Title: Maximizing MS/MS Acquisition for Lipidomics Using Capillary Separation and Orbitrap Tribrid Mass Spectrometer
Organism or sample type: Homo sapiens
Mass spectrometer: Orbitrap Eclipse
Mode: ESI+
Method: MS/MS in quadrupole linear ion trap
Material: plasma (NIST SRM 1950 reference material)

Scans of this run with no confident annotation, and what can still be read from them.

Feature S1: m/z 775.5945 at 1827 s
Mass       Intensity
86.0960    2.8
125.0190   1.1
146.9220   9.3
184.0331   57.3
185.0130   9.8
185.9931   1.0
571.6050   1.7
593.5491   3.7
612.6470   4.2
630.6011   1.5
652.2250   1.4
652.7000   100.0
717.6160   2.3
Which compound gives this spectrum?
Tentative composition C42H84N2O8P+. A better scan would help confirm this. Some main peaks are unassigned, so the spectrum may be mixed.

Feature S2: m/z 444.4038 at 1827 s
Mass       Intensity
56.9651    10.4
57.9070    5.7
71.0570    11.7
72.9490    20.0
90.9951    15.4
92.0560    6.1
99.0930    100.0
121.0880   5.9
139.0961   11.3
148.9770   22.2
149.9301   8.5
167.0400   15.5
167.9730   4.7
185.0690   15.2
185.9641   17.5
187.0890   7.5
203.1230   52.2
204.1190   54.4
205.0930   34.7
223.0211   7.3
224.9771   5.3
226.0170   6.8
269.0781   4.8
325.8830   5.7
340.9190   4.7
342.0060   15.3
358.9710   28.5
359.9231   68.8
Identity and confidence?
Tentative composition C26H54NO4+. A better scan would help confirm this. Some main peaks are unassigned, so the spectrum may be mixed.

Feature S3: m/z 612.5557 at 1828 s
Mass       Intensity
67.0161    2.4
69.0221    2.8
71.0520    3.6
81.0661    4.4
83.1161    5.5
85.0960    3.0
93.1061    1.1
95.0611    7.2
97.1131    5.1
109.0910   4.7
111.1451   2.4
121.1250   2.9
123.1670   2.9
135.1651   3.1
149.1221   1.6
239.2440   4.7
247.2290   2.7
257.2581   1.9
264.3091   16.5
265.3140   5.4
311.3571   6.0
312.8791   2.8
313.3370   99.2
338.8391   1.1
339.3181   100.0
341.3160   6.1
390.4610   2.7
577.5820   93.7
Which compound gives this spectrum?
Tentative composition C37H74NO5+. Some main peaks are unassigned, so the spectrum may be mixed.

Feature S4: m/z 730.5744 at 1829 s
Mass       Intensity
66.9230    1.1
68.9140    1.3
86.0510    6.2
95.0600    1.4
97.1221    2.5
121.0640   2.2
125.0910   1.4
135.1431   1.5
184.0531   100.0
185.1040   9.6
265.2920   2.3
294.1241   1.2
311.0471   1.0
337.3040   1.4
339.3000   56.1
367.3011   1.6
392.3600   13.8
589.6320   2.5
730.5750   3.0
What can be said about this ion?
Tentative composition C41H81NO7P+. A better scan would help confirm this.

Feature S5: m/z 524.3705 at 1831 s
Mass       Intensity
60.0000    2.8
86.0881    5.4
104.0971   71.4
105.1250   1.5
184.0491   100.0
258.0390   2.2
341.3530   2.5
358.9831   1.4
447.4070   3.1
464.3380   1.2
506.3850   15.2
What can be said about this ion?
Tentative composition C26H55NO7P+. Likely class: Glycerophospholipids. (p = 0.89)

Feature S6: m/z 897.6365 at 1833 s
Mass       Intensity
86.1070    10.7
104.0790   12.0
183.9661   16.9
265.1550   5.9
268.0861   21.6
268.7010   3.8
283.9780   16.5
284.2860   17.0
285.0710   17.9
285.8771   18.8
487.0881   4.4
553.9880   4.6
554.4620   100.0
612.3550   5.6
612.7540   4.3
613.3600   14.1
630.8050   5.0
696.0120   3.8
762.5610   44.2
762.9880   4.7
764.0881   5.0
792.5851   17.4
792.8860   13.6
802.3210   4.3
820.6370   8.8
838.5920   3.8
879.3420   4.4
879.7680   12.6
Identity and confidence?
Tentative composition C52H91NaO8P+. This ion alone may not settle the call.

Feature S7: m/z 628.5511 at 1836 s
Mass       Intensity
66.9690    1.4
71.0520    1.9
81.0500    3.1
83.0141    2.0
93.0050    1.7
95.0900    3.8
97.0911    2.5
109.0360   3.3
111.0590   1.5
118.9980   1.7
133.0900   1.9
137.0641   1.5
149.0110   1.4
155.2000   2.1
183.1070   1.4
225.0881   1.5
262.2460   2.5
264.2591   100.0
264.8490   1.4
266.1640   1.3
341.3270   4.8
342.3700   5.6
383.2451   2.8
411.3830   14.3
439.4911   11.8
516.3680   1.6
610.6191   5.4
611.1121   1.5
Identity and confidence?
Tentative composition C37H74NO6+.

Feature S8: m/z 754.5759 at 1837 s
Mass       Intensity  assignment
124.9801   1.4
184.0721   100.0      C5H15NO4P+
185.0910   28.5
186.0880   10.9       C5H17NO4P+
570.5170   6.5
Which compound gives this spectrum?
Tentative composition C43H81NO7P+. Likely class: Glycerophospholipids. (p = 0.72)

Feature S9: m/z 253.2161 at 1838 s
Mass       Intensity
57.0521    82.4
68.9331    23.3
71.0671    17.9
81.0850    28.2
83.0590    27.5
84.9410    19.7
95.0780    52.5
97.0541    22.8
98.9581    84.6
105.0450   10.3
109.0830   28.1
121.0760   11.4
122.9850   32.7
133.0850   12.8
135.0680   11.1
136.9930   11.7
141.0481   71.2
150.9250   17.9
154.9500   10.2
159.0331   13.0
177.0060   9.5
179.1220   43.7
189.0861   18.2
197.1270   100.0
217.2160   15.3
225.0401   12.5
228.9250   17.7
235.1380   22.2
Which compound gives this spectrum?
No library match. No formula scored well.

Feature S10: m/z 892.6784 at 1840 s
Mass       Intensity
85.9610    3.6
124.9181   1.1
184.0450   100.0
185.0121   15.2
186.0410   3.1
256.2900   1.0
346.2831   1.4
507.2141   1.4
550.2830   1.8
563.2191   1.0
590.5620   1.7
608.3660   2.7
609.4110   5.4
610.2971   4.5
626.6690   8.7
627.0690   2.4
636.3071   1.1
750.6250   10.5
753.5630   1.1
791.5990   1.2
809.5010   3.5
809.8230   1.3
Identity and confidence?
Tentative composition C52H95NO8P+. A better scan would help confirm this.

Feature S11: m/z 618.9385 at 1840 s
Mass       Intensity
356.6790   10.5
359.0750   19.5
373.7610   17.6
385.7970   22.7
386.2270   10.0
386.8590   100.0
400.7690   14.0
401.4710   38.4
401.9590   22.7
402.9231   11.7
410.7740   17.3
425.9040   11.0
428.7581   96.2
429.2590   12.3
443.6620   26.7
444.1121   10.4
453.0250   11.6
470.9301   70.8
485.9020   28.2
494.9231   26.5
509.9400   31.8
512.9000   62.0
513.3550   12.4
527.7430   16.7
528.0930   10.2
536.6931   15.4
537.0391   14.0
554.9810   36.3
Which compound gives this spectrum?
Likely inorganic or metal-containing ion. (p = 0.65)

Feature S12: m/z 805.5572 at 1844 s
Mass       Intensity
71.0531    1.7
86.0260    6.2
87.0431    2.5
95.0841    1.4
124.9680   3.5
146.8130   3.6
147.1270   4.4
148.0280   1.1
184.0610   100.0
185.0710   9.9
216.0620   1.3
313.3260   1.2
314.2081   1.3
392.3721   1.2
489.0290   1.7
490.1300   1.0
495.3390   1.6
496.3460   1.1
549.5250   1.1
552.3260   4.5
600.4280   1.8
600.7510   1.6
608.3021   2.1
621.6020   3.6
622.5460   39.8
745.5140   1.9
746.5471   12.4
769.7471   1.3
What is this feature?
Tentative composition C46H79NO8P+. The selected precursor is its M+1 isotope peak.

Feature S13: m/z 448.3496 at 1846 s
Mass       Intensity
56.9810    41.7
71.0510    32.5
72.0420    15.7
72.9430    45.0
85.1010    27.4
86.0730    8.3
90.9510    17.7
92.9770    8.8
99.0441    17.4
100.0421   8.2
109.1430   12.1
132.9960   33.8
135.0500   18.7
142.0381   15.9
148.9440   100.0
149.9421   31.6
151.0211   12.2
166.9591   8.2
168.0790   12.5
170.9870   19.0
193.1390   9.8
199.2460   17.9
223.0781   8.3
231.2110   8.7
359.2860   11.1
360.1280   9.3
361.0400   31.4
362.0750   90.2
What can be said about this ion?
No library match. No formula scored well.

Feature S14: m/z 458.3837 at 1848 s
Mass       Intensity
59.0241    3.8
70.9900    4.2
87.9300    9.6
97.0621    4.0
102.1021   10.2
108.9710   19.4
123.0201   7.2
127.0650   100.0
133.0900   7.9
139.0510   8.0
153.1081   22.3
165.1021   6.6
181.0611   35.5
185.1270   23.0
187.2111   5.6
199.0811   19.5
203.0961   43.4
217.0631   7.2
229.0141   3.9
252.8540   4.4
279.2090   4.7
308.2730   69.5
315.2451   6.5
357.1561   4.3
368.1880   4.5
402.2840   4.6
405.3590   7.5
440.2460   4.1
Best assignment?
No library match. No formula scored well.

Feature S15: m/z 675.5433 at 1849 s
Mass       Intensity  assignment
184.0150   100.0      C7H7NO3P+
185.0550   16.2
187.9460   2.0
283.2500   1.9
356.7281   6.1
384.7570   6.3
400.6530   5.0
426.7071   3.3
440.8090   1.7
441.2971   2.8
456.0240   3.1
468.3900   3.3
468.7810   5.1
469.0910   10.8
498.2881   3.1
510.9700   8.2
525.8870   5.7
526.2880   2.6
539.7000   1.7
547.7410   3.8
552.9670   13.9
553.3840   6.9
575.9950   3.0
593.6171   3.3
608.1140   2.2
620.6401   1.8
658.4090   2.0
658.8170   1.8
What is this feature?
A weak lead: SM 32:1;O2, C37H75N2O6P, [M+H]+. (p = 0.57)

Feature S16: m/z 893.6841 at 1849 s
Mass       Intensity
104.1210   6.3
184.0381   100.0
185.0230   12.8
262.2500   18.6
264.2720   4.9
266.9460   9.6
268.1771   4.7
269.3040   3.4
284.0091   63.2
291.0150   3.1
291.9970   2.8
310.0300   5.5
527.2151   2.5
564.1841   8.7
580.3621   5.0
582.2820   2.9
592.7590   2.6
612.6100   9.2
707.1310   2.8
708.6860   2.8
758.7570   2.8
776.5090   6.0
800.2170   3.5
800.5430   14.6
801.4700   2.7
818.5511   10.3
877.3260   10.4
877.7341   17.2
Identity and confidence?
Tentative composition C52H95NO8P+. The selected precursor is its M+1 isotope peak.

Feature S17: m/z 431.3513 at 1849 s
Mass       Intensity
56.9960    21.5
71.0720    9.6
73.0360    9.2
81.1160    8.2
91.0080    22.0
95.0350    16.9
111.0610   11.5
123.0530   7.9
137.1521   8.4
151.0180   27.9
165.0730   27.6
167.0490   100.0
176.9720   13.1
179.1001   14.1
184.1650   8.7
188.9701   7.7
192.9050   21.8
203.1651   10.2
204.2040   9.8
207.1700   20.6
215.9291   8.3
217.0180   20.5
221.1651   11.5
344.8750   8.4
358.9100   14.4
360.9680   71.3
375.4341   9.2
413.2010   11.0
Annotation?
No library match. No formula scored well.

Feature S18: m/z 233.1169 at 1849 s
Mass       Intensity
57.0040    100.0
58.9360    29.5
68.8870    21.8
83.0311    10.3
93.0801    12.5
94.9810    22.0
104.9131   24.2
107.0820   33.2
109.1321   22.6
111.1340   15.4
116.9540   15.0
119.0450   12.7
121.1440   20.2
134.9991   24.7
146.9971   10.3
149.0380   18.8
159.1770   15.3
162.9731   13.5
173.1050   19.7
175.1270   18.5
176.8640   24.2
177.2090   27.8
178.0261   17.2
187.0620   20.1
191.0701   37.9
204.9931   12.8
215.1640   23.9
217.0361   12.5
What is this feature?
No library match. No formula scored well. Losses from the precursor: C3H6 to 191.0701.

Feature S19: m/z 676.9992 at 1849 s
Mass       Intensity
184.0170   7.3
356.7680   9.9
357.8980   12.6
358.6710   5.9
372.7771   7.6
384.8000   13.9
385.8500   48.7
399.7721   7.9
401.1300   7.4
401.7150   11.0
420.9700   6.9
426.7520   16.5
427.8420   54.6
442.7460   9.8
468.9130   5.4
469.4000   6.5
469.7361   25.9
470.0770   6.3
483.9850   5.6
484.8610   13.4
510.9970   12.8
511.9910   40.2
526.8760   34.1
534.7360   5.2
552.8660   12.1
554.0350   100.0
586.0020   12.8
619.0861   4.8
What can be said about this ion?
Likely inorganic or metal-containing ion. (p = 0.65)
